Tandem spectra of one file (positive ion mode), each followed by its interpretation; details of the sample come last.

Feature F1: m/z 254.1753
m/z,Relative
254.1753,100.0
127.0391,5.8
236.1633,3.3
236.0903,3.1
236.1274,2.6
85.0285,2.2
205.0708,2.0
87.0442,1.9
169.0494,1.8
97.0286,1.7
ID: Best ion formula, uncertain: C14H24NO3+. A better scan would help confirm this. Retention time: 1.3 min.

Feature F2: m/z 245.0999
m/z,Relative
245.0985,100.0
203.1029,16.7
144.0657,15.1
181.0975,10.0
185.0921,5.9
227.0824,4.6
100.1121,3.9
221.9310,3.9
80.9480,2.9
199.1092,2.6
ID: No annotation. Retention time: 1.4 min.

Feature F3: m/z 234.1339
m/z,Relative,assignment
99.0442,100.0,C5H7O2+
125.0599,85.5,C7H9O2+
202.1076,77.6,C9H16NO4+ (CH4O lost)
217.1075,71.7,C10H17O5+ (NH3 lost)
111.0442,69.5,C6H7O2+
142.0864,68.9,C7H12NO2+ (C3H8O3 lost)
83.0493,54.0,C5H7O+
170.0815,43.2,C8H12NO3+ (C2H8O2 lost)
128.0707,42.6,C6H10NO2+
184.0971,40.6,C9H14NO3+ (CH6O2 lost)
ID: [M+H]+ of C10H19NO5; a weak lead is N-(4-hydroxy-2,5-dimethoxy-6-methyloxan-3-yl)acetamide, COC1OC(C)C(OC)C(O)C1NC(C)=O or something close to it. Class: Organooxygen compounds. (p = 0.50). Retention time: 1.4 min.

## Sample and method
Source given for the study: Ocean Environmental Samples
MS platform: Q Exactive
Study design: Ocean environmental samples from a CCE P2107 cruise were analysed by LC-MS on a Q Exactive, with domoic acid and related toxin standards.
Method: Q Exactive
Setting: ocean, CCE P2107 cruise
Study: 220420 CCEP2107JA EnvMetabOrbi
